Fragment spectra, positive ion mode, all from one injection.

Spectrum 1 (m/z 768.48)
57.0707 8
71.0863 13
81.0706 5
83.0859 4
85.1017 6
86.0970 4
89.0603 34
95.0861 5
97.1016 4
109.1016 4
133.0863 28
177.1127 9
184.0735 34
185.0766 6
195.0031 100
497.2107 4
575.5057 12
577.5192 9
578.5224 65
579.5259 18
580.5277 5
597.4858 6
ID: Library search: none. No confident formula. By mass alone: 133.0863 C6H13O3+, 95.0861 C7H11+, 89.0603 C4H9O2+, 85.1017 C6H13+, 71.0863 C5H11+, 57.0707 C4H9+. Commonly read as 133.0863 (polyethylene glycol unit), 89.0603 (polyethylene glycol unit), though other structures fit. Retention 1422 s.

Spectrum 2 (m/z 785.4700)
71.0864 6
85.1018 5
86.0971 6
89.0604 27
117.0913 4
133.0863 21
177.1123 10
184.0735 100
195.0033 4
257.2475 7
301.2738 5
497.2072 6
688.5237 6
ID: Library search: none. No confident formula. By mass alone: 133.0863 C6H13O3+, 89.0604 C4H9O2+, 86.0971 C5H12N+, 85.1018 C6H13+, 71.0864 C5H11+. Commonly read as 133.0863 (polyethylene glycol unit), 89.0604 (polyethylene glycol unit), though other structures fit. Retention 1432 s.

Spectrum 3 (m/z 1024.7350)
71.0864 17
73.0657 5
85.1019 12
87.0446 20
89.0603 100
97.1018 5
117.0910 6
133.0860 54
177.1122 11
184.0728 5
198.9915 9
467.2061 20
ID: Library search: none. No confident formula. By mass alone: 89.0603 C4H9O2+, 87.0446 C4H7O2+, 85.1019 C6H13+, 71.0864 C5H11+. Commonly read as 89.0603 (polyethylene glycol unit), though other structures fit. Retention 1411 s.

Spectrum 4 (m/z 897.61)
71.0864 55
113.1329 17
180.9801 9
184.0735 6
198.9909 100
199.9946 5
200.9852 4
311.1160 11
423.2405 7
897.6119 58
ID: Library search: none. No confident formula. By mass alone: 113.1329 C8H17+, 71.0864 C5H11+. Retention 1403 s.

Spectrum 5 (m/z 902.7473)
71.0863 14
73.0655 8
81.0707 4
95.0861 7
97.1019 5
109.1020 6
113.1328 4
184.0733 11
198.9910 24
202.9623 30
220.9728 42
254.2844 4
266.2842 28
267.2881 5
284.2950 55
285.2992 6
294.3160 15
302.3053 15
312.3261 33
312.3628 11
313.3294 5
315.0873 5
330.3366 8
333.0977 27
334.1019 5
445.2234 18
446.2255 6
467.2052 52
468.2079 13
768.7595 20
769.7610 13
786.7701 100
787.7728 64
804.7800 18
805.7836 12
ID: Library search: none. No confident formula. By mass alone: 109.1020 C8H13+, 95.0861 C7H11+, 73.0655 C4H9O+, 71.0863 C5H11+. Retention 1405 s.

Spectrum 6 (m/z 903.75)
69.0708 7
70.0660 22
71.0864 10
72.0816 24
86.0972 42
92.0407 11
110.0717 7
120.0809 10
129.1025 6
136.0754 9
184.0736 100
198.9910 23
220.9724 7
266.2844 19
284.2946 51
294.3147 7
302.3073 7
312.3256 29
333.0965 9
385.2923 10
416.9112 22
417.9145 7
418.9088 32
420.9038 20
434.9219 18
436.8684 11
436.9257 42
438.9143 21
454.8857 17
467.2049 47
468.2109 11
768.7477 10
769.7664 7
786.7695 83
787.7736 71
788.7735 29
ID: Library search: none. No confident formula. By mass alone: 110.0717 C5H8N3+, 86.0972 C5H12N+, 72.0816 C4H10N+, 71.0864 C5H11+, 70.0660 C4H8N+, 69.0708 C5H9+. Commonly read as 70.0660 (proline immonium), though other structures fit. Retention 1429 s.

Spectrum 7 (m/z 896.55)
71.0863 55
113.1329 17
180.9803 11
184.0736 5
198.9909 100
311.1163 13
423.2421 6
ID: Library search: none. No confident formula. By mass alone: 113.1329 C8H17+, 71.0863 C5H11+. Retention 1403 s.

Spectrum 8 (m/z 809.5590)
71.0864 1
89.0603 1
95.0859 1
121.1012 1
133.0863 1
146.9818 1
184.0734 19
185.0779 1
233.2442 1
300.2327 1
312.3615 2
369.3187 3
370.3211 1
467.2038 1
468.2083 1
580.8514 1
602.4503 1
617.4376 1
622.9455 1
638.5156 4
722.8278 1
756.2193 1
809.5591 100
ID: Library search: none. No confident formula. By mass alone: 133.0863 C6H13O3+, 89.0603 C4H9O2+, 71.0864 C5H11+. Retention 1405 s.

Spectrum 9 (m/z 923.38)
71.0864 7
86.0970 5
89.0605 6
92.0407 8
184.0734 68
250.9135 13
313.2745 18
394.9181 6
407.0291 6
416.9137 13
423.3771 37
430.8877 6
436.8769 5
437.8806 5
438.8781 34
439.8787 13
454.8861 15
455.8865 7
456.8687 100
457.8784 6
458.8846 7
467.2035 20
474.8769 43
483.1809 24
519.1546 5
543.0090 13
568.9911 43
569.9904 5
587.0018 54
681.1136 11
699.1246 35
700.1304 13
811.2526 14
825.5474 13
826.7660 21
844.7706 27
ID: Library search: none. No confident formula. By mass alone: 89.0605 C4H9O2+, 86.0970 C5H12N+, 71.0864 C5H11+. Retention 1414 s.

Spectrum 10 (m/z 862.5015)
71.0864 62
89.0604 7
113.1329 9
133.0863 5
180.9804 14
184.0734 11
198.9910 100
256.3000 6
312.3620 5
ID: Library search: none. No confident formula. By mass alone: 133.0863 C6H13O3+, 113.1329 C8H17+, 89.0604 C4H9O2+, 71.0864 C5H11+. Retention 1401 s.

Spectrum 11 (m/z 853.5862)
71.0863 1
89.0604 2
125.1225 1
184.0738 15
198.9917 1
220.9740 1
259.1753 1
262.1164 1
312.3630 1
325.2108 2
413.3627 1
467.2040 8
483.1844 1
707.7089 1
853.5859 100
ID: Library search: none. No confident formula. By mass alone: 89.0604 C4H9O2+, 71.0863 C5H11+. Retention 1406 s.

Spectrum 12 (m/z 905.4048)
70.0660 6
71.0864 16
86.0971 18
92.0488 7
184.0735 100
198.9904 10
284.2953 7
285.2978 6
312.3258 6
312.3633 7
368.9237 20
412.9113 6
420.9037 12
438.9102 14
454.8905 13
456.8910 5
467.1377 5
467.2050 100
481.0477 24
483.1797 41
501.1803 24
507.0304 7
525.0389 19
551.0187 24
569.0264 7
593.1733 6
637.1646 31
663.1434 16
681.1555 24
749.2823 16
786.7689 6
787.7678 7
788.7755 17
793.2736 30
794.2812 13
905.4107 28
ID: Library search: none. No confident formula. By mass alone: 86.0971 C5H12N+, 71.0864 C5H11+, 70.0660 C4H8N+. Retention 1421 s.

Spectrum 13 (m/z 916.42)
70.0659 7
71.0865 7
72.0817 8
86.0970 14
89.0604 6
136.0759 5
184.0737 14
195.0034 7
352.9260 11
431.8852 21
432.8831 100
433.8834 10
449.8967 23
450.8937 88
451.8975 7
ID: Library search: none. No confident formula. By mass alone: 136.0759 C8H10NO+, 89.0604 C4H9O2+, 86.0970 C5H12N+, 72.0817 C4H10N+, 71.0865 C5H11+, 70.0659 C4H8N+. Retention 1425 s.

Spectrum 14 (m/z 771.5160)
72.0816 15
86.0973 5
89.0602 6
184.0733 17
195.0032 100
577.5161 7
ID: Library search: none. No confident formula. By mass alone: 89.0602 C4H9O2+, 86.0973 C5H12N+, 72.0816 C4H10N+. Retention 1431 s.

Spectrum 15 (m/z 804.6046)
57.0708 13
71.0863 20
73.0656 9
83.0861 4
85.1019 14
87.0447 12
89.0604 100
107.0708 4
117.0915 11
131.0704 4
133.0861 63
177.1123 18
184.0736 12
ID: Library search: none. No confident formula. By mass alone: 133.0861 C6H13O3+, 117.0915 C6H13O2+, 89.0604 C4H9O2+, 87.0447 C4H7O2+, 85.1019 C6H13+, 73.0656 C4H9O+, 71.0863 C5H11+, 57.0708 C4H9+. Commonly read as 133.0861 (polyethylene glycol unit), 89.0604 (polyethylene glycol unit), though other structures fit. Retention 1412 s.

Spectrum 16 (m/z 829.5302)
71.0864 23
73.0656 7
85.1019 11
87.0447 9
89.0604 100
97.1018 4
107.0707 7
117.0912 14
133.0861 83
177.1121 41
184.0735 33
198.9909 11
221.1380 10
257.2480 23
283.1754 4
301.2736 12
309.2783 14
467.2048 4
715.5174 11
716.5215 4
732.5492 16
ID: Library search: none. No confident formula. By mass alone: 133.0861 C6H13O3+, 117.0912 C6H13O2+, 107.0707 C4H11O3+, 89.0604 C4H9O2+, 87.0447 C4H7O2+, 85.1019 C6H13+, 73.0656 C4H9O+, 71.0864 C5H11+. Commonly read as 133.0861 (polyethylene glycol unit), 89.0604 (polyethylene glycol unit), though other structures fit. Retention 1404 s.

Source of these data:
Organism: Nostoc punctiforme
Acquired on: Q Exactive
Preparation in this study: Colonies and surrounding agar extracted; analysed by UPLC-MS on a Q Exactive.
Strain: ATCC 29133 (PCC 73102)
Genotype: pks2 knockout
Study: Nostoc punctiforme ATCC 29133
